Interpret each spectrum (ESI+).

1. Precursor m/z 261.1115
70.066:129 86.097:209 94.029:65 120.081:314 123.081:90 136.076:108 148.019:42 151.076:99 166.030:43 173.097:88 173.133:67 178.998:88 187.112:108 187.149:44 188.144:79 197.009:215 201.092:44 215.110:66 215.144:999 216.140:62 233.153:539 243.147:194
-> Losses from the precursor: C2H2O3 to 187.112. By mass alone: 173.133 C13H17+, 136.076 C8H10NO+, 123.081 C8H11O+, 120.081 C8H10N+, 94.029 C5H4NO+, 86.097 C5H12N+. Often a marker: 120.081 (phenylalanine immonium), 86.097 (leucine or isoleucine immonium); isomers are possible. Elutes at 12.0 min.

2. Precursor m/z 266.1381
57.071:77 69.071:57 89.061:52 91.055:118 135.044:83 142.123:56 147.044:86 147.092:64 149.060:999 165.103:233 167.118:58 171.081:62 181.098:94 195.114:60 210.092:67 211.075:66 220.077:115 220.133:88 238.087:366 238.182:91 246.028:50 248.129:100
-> Losses from the precursor: H2O to 248.129. By mass alone: 147.092 C9H11N2+, 91.055 C7H7+, 89.061 C4H9O2+. Elutes at 12.0 min.

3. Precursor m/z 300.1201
57.071:55[C4H9+] 62.061:233[C2H8NO+] 81.071:150[C6H9+] 95.086:39[C7H11+] 102.092:730[C5H12NO+] 123.117:301[C9H15+] 128.108:41[C7H14NO+] 145.050:128[C6H9O4+] 149.060:56[C9H9O2+] 150.092:67[C9H12NO+] 198.092:68[C13H12NO+] 214.084:239[C11H13NNaO2+ (C4H6O2 lost)] 241.087:71[C15H13O3+ (H6NNaO lost)] 254.082:222 254.153:93 272.092:135 272.131:52 272.162:103 282.078:55 282.115:48 298.312:401 300.122:999[precursor]
-> Best ion formula, uncertain: C15H19NNaO4+. Another ion of the same compound would help confirm this. Confidence 0.57. Elutes at 12.0 min.

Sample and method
Source given for the study: cereal vinegar sediment (food)
Acquired on: Q Exactive HF-X
Sample metadata: material: cereal vinegar sediment; method: positive mode, HSS T3, Q Exactive HF-X; extract: 80% methanol
Project: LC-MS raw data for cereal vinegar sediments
Tags: cereal vinegar sediment, LC-MS
